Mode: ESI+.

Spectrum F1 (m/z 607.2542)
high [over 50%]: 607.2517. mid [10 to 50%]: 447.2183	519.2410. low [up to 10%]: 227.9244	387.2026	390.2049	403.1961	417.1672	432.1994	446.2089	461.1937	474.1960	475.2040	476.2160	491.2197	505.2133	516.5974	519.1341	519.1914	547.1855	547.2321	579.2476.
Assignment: Tentative composition C35H35N4O6+. Estimated probability 0.55. It comes off at 537 s.
Assigned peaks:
- 390.2049 = C25H28NO3+
- 403.1961 = C20H27N4O5+
- 474.1960 = C34H24N3+
- 476.2160 = C27H30N3O5+
- 505.2133 = C32H29N2O4+
- 519.1914 = C32H27N2O5+ (loss of C3H8N2O)
- 519.2410 = C32H31N4O3+ (loss of C3H4O3)
- 547.1855 = C33H27N2O6+ (loss of C2H8N2)
- 547.2321 = C33H31N4O4+ (loss of C2H4O2)
- 607.2517 = C35H35N4O6+ precursor

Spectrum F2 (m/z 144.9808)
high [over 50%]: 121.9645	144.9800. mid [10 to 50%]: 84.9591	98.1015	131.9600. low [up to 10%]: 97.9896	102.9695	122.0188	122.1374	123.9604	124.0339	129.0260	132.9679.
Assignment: Likely inorganic or metal-containing ion. Estimated probability 0.80. It comes off at 543 s.

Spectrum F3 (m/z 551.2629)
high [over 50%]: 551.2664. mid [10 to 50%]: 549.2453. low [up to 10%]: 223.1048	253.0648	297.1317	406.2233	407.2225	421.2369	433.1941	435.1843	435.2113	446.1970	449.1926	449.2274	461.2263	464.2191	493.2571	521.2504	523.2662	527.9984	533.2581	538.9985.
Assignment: Mass differences fit CO to 523.2662, CH2O to 521.2504. Formula: undetermined. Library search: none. It comes off at 549 s.

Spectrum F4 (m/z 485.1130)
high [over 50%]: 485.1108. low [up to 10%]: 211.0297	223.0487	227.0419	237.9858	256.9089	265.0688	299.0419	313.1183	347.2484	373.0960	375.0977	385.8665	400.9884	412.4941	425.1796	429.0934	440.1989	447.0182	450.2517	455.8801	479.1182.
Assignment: Tentative composition C23H21F3N2NaO3S+. Another ion of the same compound would help confirm this. Estimated probability 0.76. It comes off at 554 s.

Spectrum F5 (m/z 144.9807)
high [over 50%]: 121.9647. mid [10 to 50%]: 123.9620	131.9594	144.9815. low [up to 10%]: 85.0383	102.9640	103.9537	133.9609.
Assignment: Likely inorganic or metal-containing ion. Estimated probability 0.80. It comes off at 590 s.

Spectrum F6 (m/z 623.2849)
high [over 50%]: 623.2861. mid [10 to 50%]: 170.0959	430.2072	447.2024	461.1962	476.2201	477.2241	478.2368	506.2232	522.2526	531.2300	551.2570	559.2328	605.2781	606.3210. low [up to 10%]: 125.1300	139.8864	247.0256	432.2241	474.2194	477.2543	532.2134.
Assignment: Tentative composition C36H39N4O6+. This scan alone may not settle the call. Estimated probability 0.79. It comes off at 603 s.
Structure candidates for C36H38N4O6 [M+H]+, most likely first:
- 9% COC(=O)CCC1=C(C)c2cc3[nH]c(cc4[nH]c(cc5nc(cc1n2)C(CCC(=O)OC)=C5C)c(C1CO1)c4C)c(C1CO1)c3C
- 8% COC(=O)CCc1c(C)c2cc3nc(cc4nc(cc5[nH]c(cc1[nH]2)c(CCC(=O)OC)c5C)C(CC=O)=C4C)C(CC=O)=C3C
- 83% none of these
Assigned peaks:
- 170.0959 = C12H12N+
- 474.2194 = C31H28N3O2+
- 477.2543 = C32H33N2O2+
- 478.2368 = C32H32NO3+
- 531.2300 = C34H31N2O4+ (loss of C2H8N2O2)
- 532.2134 = C34H30NO5+ (loss of C2H9N3O)
- 551.2570 = C34H35N2O5+ (loss of C2H4N2O)
- 559.2328 = C34H31N4O4+ (loss of C2H8O2)
- 605.2781 = C36H37N4O5+ (loss of H2O)
- 623.2861 = C36H39N4O6+ precursor

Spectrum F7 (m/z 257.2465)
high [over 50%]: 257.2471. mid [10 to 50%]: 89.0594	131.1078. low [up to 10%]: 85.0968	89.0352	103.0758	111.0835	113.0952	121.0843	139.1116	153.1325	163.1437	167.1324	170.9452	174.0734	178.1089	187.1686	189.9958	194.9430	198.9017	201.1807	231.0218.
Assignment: Tentative composition C16H33O2+. It comes off at 607 s.

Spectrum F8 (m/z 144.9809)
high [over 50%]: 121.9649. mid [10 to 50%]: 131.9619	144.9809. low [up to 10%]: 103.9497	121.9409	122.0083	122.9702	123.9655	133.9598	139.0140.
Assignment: Likely inorganic or metal-containing ion. Estimated probability 0.80. It comes off at 611 s.

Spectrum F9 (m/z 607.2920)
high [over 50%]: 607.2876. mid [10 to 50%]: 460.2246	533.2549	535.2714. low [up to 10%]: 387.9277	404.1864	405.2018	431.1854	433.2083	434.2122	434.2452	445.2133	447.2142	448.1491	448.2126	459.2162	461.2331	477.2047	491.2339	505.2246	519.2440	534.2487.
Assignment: Tentative composition C36H39N4O5+. This scan alone may not settle the call. Estimated probability 0.75. It comes off at 616 s.
Structure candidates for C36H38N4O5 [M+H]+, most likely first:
- 15% C=CC1=C(C)C2=NC1=CC1=NC(=CC3=NC(=Cc4[nH]c(c(=C(C)O)c4C)=C2)C(C)=C3CCC(=O)OC)C(CCC(=O)OC)=C1C
- 13% C=CC1=C(C)C2=NC1=Cc1[nH]c(c(=C(C)O)c1C)=CC1=NC(=CC3=NC(=C2)C(C)=C3CCC(=O)OC)C(CCC(=O)OC)=C1C
- 8% C=Cc1c(C)c2cc3[nH]c(c(C)c3C=C)c(=O)c3nc(cc4[nH]c(cc1[nH]2)c(C)c4CCC(=O)OC)C(CCC(=O)OC)=C3C
- 7% C=Cc1c(C)c2cc3nc(cc4[nH]c(cc5nc(cc1[nH]2)C1(C)OC51C=C)c(C)c4CCC(=O)OC)C(CCC(=O)OC)=C3C
- 4% C=CC1=C(C)C2=NC1=CC1=C(O)C(C)(C=C)C(=CC3=NC(=CC4=NC(=C2)C(C)=C4CCC(=O)OC)C(CCC(=O)OC)=C3C)N1
- 53% none of these
Assigned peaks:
- 404.1864 = C25H26NO4+
- 405.2018 = C26H29O4+
- 433.2083 = C26H29N2O4+
- 434.2122 = C30H28NO2+
- 448.2126 = C27H30NO5+
- 461.2331 = C30H29N4O+
- 491.2339 = C32H31N2O3+
- 505.2246 = C31H29N4O3+
- 533.2549 = C33H33N4O3+ (loss of C3H6O2)
- 535.2714 = C33H35N4O3+ (loss of C3H4O2)
- 607.2876 = C36H39N4O5+ precursor

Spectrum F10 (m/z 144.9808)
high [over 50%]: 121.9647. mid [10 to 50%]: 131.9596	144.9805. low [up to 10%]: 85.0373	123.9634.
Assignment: Tentative composition C2H7ClO3P+. This scan alone may not settle the call. Much of the strong signal is not assigned to this ion. It comes off at 654 s.

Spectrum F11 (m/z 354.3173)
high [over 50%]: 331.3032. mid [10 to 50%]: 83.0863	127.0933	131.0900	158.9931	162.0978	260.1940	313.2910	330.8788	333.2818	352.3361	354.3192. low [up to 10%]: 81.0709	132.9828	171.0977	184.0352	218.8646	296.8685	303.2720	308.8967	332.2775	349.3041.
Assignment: Formula: undetermined. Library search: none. It comes off at 660 s.

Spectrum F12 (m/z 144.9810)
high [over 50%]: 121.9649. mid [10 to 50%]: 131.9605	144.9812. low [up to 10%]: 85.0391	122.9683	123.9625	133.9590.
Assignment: Likely inorganic or metal-containing ion. Estimated probability 0.80. It comes off at 674 s.

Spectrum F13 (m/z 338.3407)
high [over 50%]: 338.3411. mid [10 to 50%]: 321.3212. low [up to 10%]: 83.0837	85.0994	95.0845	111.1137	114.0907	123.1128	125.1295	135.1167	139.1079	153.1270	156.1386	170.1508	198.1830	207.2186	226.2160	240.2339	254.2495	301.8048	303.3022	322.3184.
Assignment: Tentative composition C22H44NO+. It comes off at 684 s.

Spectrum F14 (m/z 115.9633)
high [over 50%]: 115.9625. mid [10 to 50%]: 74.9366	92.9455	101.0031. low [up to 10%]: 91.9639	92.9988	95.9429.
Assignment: Likely inorganic or metal-containing ion. Estimated probability 0.80. It comes off at 687 s.

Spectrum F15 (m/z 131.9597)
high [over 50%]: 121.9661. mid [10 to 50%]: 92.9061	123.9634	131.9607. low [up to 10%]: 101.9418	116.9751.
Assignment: Likely inorganic or metal-containing ion. This scan alone may not settle the call. Estimated probability 0.55. It comes off at 707 s.

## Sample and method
Organism or sample type: Citrus sinensis
MS platform: maXis 4G
Preparation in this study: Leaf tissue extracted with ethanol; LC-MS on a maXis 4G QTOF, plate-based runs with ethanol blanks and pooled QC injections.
Strain: Valencia orange
Material: leaf
Extract: ethanol
Title: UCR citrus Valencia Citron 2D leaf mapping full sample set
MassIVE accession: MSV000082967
